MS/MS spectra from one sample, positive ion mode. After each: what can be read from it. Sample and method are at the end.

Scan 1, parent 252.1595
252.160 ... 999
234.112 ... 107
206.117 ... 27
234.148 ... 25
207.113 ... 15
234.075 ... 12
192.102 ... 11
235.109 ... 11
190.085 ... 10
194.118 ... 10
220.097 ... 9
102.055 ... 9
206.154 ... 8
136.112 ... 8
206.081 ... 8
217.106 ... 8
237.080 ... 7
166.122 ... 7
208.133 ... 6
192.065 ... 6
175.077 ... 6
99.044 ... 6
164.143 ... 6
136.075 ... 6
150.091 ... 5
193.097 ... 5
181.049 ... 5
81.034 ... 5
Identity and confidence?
Tentative composition C14H22NO3+. tR 79 s.

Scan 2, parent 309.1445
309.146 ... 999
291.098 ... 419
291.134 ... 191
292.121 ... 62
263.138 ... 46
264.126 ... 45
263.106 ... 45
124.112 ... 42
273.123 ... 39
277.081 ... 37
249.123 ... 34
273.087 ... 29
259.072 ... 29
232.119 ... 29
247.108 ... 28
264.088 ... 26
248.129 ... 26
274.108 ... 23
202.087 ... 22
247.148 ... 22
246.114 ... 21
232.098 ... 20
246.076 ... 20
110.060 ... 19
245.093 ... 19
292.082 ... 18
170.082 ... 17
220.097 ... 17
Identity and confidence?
Composition C15H21N2O5+; not identified further. tR 107 s.

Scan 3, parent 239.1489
89.060 ... 999 "C4H9O2+"
133.086 ... 478 "C6H13O3+"
221.130 ... 47
177.113 ... 43 "C8H17O4+ (C2H6O2 lost)"
151.097 ... 35
Identity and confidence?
[M+H]+ of C10H22O6, probably pentaethylene glycol, OCCOCCOCCOCCOCCO. Estimated probability 0.84. tR 110 s.
Ranked candidates for C10H22O6 [M+H]+: pentaethylene glycol, OCCOCCOCCOCCOCCO (84%) | not listed (16%)

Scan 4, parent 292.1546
292.155 ... 999 "C16H22NO4+ precursor"
126.055 ... 39 "C6H8NO2+"
215.104 ... 19
274.109 ... 18
232.133 ... 16 "C14H18NO2+ (C2H4O2 lost)"
275.139 ... 13
156.066 ... 12 "C7H10NO3+"
260.150 ... 11
130.086 ... 11 "C6H12NO2+"
80.948 ... 11
274.151 ... 11
95.049 ... 11 "C6H7O+"
139.075 ... 11 "C8H11O2+"
247.108 ... 11
268.962 ... 10
242.102 ... 9
178.086 ... 9 "C10H12NO2+"
109.065 ... 9 "C7H9O+"
275.105 ... 8
239.091 ... 8
248.127 ... 8
156.102 ... 8 "C8H14NO2+"
246.111 ... 7
116.071 ... 7 "C5H10NO2+"
83.049 ... 7 "C5H7O+"
228.103 ... 7 "C14H14NO2+ (C2H8O2 lost)"
85.029 ... 7 "C4H5O2+"
260.111 ... 7
Which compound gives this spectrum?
Composition C16H22NO4+; not identified further. This scan alone may not settle the call. Estimated probability 0.94. tR 63 s.

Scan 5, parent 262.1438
262.144 ... 999 "C15H20NO3+ precursor"
244.136 ... 29
230.103 ... 10
216.103 ... 10 "C13H14NO2+ (C2H6O lost)"
216.138 ... 10 "C14H18NO+ (CH2O2 lost)"
202.122 ... 9 "C13H16NO+ (C2H4O2 lost)"
192.102 ... 9 "C11H14NO2+ (C4H6O lost)"
218.118 ... 9 "C13H16NO2+ (C2H4O lost)"
152.070 ... 8 "C8H10NO2+"
142.050 ... 8 "C6H8NO3+"
212.092 ... 8
108.081 ... 7 "C7H10N+"
188.107 ... 7 "C12H14NO+ (C3H6O2 lost)"
126.055 ... 7 "C6H8NO2+"
170.081 ... 7 "C8H12NO3+ (C7H8 lost)"
200.144 ... 6 "C14H18N+ (CH2O3 lost)"
217.134 ... 6
227.092 ... 6
244.097 ... 6
202.085 ... 6
226.124 ... 6
181.086 ... 5 "C10H13O3+ (C5H7N lost)"
182.081 ... 5 "C9H12NO3+ (C6H8 lost)"
139.076 ... 5 "C8H11O2+"
140.070 ... 5 "C7H10NO2+"
Annotation?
Tentative composition C15H20NO3+. Estimated probability 0.80. tR 98 s.

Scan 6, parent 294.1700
294.170 ... 999 "C16H24NO4+ precursor"
221.117 ... 27 "C13H17O3+ (C3H7NO lost)"
277.118 ... 22
276.126 ... 19
276.160 ... 19 "C16H22NO3+ (H2O lost)"
234.148 ... 15 "C14H20NO2+ (C2H4O2 lost)"
249.124 ... 15
161.096 ... 12 "C11H13O+"
203.106 ... 10 "C13H15O2+ (C3H9NO2 lost)"
234.113 ... 8 "C13H16NO3+ (C3H8O lost)"
230.155 ... 8 "C15H20NO+ (CH2O2 + H2O lost)"
208.134 ... 8 "C12H18NO2+ (C4H6O2 lost)"
248.127 ... 7
232.097 ... 7 "C13H14NO3+ (C3H10O lost)"
216.102 ... 6 "C13H14NO2+ (C3H10O2 lost)"
248.168 ... 6
164.107 ... 6 "C10H14NO+"
134.096 ... 6 "C9H12N+"
206.118 ... 6 "C12H16NO2+ (C4H8O2 lost)"
124.076 ... 6 "C7H10NO+"
162.092 ... 6 "C10H12NO+"
231.114 ... 6
85.028 ... 6 "C4H5O2+"
248.147 ... 5
What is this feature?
Tentative composition C16H24NO4+. Estimated probability 0.89. tR 108 s.

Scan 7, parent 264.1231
264.124 ... 999 "C14H18NO4+ precursor"
246.111 ... 63
232.118 ... 47
111.044 ... 45 "C6H7O2+"
128.071 ... 40 "C6H10NO2+"
232.096 ... 35 "C13H14NO3+ (CH4O lost)"
218.118 ... 28 "C13H16NO2+ (CH2O2 lost)"
83.049 ... 27 "C5H7O+"
104.071 ... 23 "C4H10NO2+"
214.108 ... 22 "C10H16NO4+ (C4H2 lost)"
84.045 ... 20 "C4H6NO+"
110.060 ... 17 "C6H8NO+"
220.134 ... 16 "C13H18NO2+ (CO2 lost)"
140.071 ... 16 "C7H10NO2+"
246.150 ... 15
98.060 ... 15 "C5H8NO+"
126.055 ... 14 "C6H8NO2+"
196.097 ... 14 "C10H14NO3+ (C4H4O lost)"
85.028 ... 13 "C4H5O2+"
202.123 ... 13 "C13H16NO+ (CH2O3 lost)"
129.055 ... 13 "C6H9O3+"
204.102 ... 12 "C12H14NO2+ (C2H4O2 lost)"
200.107 ... 12 "C13H14NO+ (CH2O2 + H2O lost)"
186.091 ... 12 "C12H12NO+ (C2H6O3 lost)"
146.081 ... 11 "C6H12NO3+"
247.109 ... 11
160.112 ... 11 "C11H14N+"
144.066 ... 11 "C6H10NO3+"
Annotation?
Tentative composition C14H18NO4+. Estimated probability 0.88. tR 82 s.

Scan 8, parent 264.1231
264.124 ... 999 "C14H18NO4+ precursor"
246.112 ... 82
218.118 ... 42 "C13H16NO2+ (CH2O2 lost)"
160.112 ... 31 "C11H14N+"
246.149 ... 20
222.112 ... 14
232.118 ... 12
247.109 ... 12
190.085 ... 11
197.081 ... 11 "C10H13O4+ (C4H5N lost)"
204.102 ... 11 "C12H14NO2+ (C2H4O2 lost)"
202.123 ... 10 "C13H16NO+ (CH2O3 lost)"
200.108 ... 10 "C13H14NO+ (CH2O2 + H2O lost)"
220.133 ... 10 "C13H18NO2+ (CO2 lost)"
152.071 ... 10 "C8H10NO2+"
113.060 ... 10 "C6H9O2+"
111.044 ... 10 "C6H7O2+"
190.123 ... 9 "C12H16NO+ (C2H2O3 lost)"
214.108 ... 9 "C10H16NO4+ (C4H2 lost)"
128.071 ... 9 "C6H10NO2+"
124.076 ... 8 "C7H10NO+"
112.076 ... 7 "C6H10NO+"
182.081 ... 7 "C9H12NO3+ (C5H6O lost)"
219.113 ... 7
228.102 ... 7 "C14H14NO2+ (2 H2O lost)"
206.118 ... 7 "C12H16NO2+ (C2H2O2 lost)"
169.050 ... 7 "C8H9O4+ (C6H9N lost)"
110.060 ... 7 "C6H8NO+"
Best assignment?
Composition C14H18NO4+; not identified further. Estimated probability 1.00. tR 116 s.

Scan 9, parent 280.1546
280.155 ... 999 "C15H22NO4+ precursor"
262.104 ... 27
262.145 ... 24
234.150 ... 14 "C14H20NO2+ (CH2O2 lost)"
263.103 ... 11
220.134 ... 11 "C13H18NO2+ (C2H4O2 lost)"
230.103 ... 10
115.087 ... 10
235.108 ... 9
134.096 ... 9 "C9H12N+"
262.180 ... 8
170.081 ... 8 "C8H12NO3+"
149.024 ... 8 "C8H5O3+"
111.044 ... 8 "C6H7O2+"
192.102 ... 8 "C11H14NO2+ (C4H8O2 lost)"
234.112 ... 8 "C13H16NO3+ (C2H6O lost)"
206.118 ... 7 "C12H16NO2+ (C3H6O2 lost)"
216.139 ... 7 "C14H18NO+ (CH2O2 + H2O lost)"
158.089 ... 7
220.096 ... 7 "C12H14NO3+ (C3H8O lost)"
107.086 ... 6 "C8H11+"
150.091 ... 6 "C9H12NO+"
216.103 ... 6 "C13H14NO2+ (C2H8O2 lost)"
248.112 ... 6
178.123 ... 6 "C11H16NO+"
124.075 ... 6 "C7H10NO+"
194.118 ... 6 "C11H16NO2+ (C4H6O2 lost)"
244.135 ... 6
Which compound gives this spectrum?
Composition C15H22NO4+; not identified further. Estimated probability 0.91. tR 65 s.

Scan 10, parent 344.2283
89.060 ... 999 "C4H9O2+"
133.086 ... 732 "C6H13O3+"
327.201 ... 394 "C14H31O8+ (NH3 lost)"
177.112 ... 169 "C8H17O4+"
327.110 ... 65
309.097 ... 64
263.094 ... 52
291.087 ... 51
245.081 ... 42
217.086 ... 35
283.175 ... 34
239.150 ... 31
Best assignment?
[M+NH4]+ of C14H30O8; probably heptaethylene glycol, OCCOCCOCCOCCOCCOCCOCCO or a near isomer. Estimated probability 0.89. tR 64 s.
Ranked candidates for C14H30O8 [M+NH4]+: heptaethylene glycol, OCCOCCOCCOCCOCCOCCOCCO (14%) | not listed (86%)

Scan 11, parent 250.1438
250.144 ... 999 "C14H20NO3+ precursor"
232.097 ... 61
232.134 ... 48 "C14H18NO2+ (H2O lost)"
126.055 ... 32 "C6H8NO2+"
204.101 ... 23
190.122 ... 21 "C12H16NO+ (C2H4O2 lost)"
176.107 ... 20 "C11H14NO+ (C3H6O2 lost)"
168.066 ... 18 "C8H10NO3+ (C6H10 lost)"
218.101 ... 18
205.097 ... 17
204.138 ... 17 "C13H18NO+ (CH2O2 lost)"
232.152 ... 14
206.117 ... 13 "C12H16NO2+ (C2H4O lost)"
140.071 ... 13 "C7H10NO2+"
222.112 ... 11 "C12H16NO3+ (C2H4 lost)"
154.086 ... 11 "C8H12NO2+ (C6H8O lost)"
190.086 ... 10 "C11H12NO2+ (C3H8O lost)"
208.097 ... 10 "C11H14NO3+ (C3H6 lost)"
188.107 ... 10 "C12H14NO+ (C2H6O2 lost)"
233.094 ... 9
162.091 ... 9 "C10H12NO+ (C4H8O2 lost)"
111.044 ... 9 "C6H7O2+"
214.123 ... 9 "C14H16NO+ (2 H2O lost)"
186.092 ... 9 "C12H12NO+ (C2H8O2 lost)"
110.060 ... 9 "C6H8NO+"
232.171 ... 9
112.076 ... 8 "C6H10NO+"
205.134 ... 8
Which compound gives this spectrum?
Composition C14H20NO3+; not identified further. Estimated probability 0.98. tR 109 s.

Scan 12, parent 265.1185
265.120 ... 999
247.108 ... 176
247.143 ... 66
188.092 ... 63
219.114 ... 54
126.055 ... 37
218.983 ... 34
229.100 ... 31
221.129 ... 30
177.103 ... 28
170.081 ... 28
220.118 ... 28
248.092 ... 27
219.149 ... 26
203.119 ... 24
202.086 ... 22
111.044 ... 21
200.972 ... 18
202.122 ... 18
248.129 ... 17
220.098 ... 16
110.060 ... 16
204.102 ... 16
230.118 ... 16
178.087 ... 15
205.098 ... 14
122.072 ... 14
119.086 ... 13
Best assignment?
Mass differences fit NH3 to 248.092, H2O to 247.108, CO2 to 221.129, CH2O2 to 219.114. Small ions: 170.081 C8H12NO3+, 126.055 C6H8NO2+, 122.072 C6H8N3+, 119.086 C9H11+, 111.044 C6H7O2+, 110.060 C6H8NO+. tR 101 s.

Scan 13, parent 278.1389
278.140 ... 999 "C15H20NO4+ precursor"
260.127 ... 45
111.044 ... 26 "C6H7O2+"
246.134 ... 26
83.049 ... 21 "C5H7O+"
232.133 ... 20 "C14H18NO2+ (CH2O2 lost)"
261.125 ... 20
218.118 ... 19 "C13H16NO2+ (C2H4O2 lost)"
118.086 ... 17 "C5H12NO2+"
260.166 ... 17
85.029 ... 16 "C4H5O2+"
125.060 ... 14 "C7H9O2+"
228.123 ... 14 "C11H18NO4+ (C4H2 lost)"
216.139 ... 13 "C14H18NO+ (CH2O3 lost)"
128.070 ... 13 "C6H10NO2+"
163.086 ... 12
146.081 ... 11 "C6H12NO3+"
110.060 ... 11 "C6H8NO+"
204.102 ... 10 "C12H14NO2+ (C3H6O2 lost)"
129.054 ... 10 "C6H9O3+"
233.128 ... 10
242.117 ... 9 "C15H16NO2+ (2 H2O lost)"
84.045 ... 9 "C4H6NO+"
246.112 ... 9 "C14H16NO3+ (CH4O lost)"
160.112 ... 9 "C11H14N+"
260.089 ... 9
86.060 ... 9 "C4H8NO+"
232.098 ... 9 "C13H14NO3+ (C2H6O lost)"
Best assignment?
Composition C15H20NO4+; not identified further. Estimated probability 0.99. tR 94 s.

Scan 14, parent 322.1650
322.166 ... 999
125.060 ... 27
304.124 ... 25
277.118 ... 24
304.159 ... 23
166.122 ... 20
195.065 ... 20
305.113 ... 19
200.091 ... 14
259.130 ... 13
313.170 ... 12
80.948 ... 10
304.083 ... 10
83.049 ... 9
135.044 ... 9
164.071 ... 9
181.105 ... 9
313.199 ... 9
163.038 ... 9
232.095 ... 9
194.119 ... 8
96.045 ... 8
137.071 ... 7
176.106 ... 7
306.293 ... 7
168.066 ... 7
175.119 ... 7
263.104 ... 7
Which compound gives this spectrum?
Tentative composition C17H24NO5+. tR 74 s.

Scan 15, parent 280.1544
280.155 ... 999 "C15H22NO4+ precursor"
262.105 ... 31
262.146 ... 25
134.096 ... 21 "C9H12N+"
234.148 ... 21 "C14H20NO2+ (CH2O2 lost)"
263.103 ... 17
220.134 ... 13 "C13H18NO2+ (C2H4O2 lost)"
182.118 ... 13 "C10H16NO2+ (C5H6O2 lost)"
149.023 ... 12 "C8H5O3+"
235.108 ... 10
220.098 ... 10 "C12H14NO3+ (C3H8O lost)"
150.027 ... 9
216.102 ... 9 "C13H14NO2+ (C2H8O2 lost)"
234.113 ... 8 "C13H16NO3+ (C2H6O lost)"
236.165 ... 8 "C14H22NO2+ (CO2 lost)"
262.181 ... 7
192.102 ... 7 "C11H14NO2+ (C4H8O2 lost)"
99.044 ... 7 "C5H7O2+"
206.117 ... 7
244.134 ... 6 "C15H18NO2+ (2 H2O lost)"
218.153 ... 6 "C14H20NO+ (CH2O3 lost)"
178.087 ... 6 "C10H12NO2+"
218.117 ... 6 "C13H16NO2+ (C2H6O2 lost)"
194.118 ... 6 "C11H16NO2+ (C4H6O2 lost)"
162.092 ... 6 "C10H12NO+"
139.039 ... 6 "C7H7O3+"
164.071 ... 6 "C9H10NO2+"
96.081 ... 6 "C6H10N+"
What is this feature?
Composition C15H22NO4+; not identified further. Estimated probability 0.95. tR 98 s.

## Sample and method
Source given for the study: Ocean Environmental Samples
Mass spectrometer: Q Exactive
Sample: method: Q Exactive
Dataset: 220420 EcoHABMBARI0421 EnvMetabOrbi
